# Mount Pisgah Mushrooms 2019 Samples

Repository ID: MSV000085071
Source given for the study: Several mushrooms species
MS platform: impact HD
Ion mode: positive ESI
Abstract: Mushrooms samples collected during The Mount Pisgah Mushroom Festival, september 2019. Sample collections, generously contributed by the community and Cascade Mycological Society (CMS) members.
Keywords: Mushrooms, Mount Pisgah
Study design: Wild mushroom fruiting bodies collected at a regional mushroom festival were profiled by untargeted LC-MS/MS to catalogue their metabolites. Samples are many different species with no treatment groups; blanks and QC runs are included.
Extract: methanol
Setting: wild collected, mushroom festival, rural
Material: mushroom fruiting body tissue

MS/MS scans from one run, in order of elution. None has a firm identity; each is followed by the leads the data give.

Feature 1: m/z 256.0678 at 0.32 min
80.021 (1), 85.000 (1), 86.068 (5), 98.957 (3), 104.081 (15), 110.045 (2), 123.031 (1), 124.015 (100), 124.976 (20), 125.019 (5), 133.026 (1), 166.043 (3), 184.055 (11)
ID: No annotation.

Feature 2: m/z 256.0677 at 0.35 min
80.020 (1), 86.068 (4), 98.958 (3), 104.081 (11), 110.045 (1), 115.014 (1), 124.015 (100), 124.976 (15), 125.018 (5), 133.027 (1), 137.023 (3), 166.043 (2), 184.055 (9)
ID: Unknown.

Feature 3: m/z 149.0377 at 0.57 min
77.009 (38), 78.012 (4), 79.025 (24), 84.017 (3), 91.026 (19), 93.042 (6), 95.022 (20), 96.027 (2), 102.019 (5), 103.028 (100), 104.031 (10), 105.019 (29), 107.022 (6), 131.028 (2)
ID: No annotation.

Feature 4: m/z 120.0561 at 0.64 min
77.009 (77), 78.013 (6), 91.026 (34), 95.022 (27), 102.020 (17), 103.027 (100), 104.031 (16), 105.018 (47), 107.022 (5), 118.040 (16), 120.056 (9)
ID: Fragments with one fitting formula: 118.040 C6H4N3+.

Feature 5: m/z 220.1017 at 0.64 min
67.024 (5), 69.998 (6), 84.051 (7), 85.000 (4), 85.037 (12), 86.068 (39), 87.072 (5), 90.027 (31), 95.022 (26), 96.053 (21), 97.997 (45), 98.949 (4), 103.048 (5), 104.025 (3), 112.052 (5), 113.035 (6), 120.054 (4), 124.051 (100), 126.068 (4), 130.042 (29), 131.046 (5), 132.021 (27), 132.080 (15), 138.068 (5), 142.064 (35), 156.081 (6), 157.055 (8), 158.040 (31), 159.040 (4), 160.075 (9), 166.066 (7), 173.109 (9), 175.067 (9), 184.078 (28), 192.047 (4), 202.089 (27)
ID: Unassigned.

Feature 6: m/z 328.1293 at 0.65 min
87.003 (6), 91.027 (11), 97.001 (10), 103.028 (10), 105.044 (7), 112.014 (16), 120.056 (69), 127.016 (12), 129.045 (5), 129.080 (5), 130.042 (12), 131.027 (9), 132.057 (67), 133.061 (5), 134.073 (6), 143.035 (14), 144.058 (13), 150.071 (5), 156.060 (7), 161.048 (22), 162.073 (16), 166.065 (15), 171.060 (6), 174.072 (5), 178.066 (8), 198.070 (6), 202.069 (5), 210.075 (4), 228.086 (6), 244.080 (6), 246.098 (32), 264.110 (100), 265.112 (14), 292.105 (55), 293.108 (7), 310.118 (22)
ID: Losses from the precursor: H2O to 310.118. Fragments with one fitting formula: 105.044 C6H5N2+.

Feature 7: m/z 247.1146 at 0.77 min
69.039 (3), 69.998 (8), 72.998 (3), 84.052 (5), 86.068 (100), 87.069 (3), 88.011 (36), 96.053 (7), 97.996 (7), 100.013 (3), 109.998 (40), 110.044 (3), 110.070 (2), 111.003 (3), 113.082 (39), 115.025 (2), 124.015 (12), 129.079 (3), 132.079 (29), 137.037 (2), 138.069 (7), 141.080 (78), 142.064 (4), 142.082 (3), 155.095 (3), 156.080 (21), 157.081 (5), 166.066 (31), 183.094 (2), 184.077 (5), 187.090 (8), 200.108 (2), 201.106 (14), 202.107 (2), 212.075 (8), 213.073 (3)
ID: Fragments with one fitting formula: 113.082 C4H9N4+.

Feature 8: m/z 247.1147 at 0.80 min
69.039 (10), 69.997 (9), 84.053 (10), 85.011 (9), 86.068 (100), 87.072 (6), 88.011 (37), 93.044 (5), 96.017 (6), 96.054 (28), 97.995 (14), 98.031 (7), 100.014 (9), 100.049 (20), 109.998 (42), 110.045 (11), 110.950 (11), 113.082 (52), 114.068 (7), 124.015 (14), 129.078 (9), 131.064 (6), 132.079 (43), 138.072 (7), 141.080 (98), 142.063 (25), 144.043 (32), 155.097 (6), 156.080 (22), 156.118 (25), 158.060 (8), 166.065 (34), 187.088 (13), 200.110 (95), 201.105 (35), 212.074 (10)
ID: Fragments with one fitting formula: 113.082 C4H9N4+, 93.044 C5H5N2+.

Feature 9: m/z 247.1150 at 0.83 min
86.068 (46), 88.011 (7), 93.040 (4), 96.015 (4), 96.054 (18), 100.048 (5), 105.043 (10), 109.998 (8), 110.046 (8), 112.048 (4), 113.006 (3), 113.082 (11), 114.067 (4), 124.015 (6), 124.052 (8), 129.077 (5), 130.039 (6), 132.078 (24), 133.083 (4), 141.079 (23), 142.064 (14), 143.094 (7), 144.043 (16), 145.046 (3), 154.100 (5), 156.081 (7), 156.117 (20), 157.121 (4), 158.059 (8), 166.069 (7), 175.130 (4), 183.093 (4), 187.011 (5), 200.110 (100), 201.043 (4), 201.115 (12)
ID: Fragments with one fitting formula: 113.082 C4H9N4+.

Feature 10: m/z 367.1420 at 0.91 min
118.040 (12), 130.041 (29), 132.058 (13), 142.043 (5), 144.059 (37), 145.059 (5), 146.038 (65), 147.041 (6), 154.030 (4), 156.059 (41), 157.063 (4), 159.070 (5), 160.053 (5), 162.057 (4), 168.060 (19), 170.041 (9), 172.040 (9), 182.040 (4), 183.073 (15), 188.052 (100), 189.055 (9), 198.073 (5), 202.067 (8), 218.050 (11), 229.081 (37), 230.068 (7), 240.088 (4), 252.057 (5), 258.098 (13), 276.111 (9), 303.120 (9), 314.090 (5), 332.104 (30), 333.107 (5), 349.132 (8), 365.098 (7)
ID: Losses from the precursor: H2O + NH3 to 332.104. Fragments with one fitting formula: 118.040 C6H4N3+.

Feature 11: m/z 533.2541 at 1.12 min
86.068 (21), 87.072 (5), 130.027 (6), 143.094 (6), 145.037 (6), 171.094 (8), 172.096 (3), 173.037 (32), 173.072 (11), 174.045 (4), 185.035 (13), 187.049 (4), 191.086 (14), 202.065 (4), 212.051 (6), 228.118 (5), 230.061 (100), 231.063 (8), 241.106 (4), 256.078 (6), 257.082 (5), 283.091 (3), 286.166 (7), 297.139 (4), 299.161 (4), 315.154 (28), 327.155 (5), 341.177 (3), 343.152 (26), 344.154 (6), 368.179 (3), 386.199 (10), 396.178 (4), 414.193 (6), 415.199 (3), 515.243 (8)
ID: Ranked ion formulas (unconfirmed): C24H41N2O9S+ 0.29.

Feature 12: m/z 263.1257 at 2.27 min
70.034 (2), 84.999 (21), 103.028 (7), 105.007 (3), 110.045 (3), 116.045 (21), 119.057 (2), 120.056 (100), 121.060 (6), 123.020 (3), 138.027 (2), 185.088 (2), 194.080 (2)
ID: No confident match or formula.

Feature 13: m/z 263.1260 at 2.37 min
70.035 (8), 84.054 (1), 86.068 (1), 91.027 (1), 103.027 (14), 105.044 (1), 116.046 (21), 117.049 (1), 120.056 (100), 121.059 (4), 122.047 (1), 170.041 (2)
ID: No annotation.

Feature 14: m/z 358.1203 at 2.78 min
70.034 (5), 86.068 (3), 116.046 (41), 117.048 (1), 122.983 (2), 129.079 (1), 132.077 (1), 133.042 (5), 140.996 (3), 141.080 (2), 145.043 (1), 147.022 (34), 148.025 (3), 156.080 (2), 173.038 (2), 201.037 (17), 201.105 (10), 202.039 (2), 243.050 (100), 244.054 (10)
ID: Ion formula probably C21H16N3O3+. A better scan would help confirm this. Some main peaks are unassigned, so the spectrum may be mixed.

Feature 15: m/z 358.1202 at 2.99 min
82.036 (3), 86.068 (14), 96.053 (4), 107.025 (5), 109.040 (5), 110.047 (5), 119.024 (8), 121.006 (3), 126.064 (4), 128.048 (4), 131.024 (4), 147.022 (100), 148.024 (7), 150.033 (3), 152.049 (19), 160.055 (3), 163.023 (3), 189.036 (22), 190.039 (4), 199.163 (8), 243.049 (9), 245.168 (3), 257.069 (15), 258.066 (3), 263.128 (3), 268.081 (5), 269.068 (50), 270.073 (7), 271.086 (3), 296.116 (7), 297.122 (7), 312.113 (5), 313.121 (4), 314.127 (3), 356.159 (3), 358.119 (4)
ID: Ion formula probably C21H16N3O3+. A better scan would help confirm this.
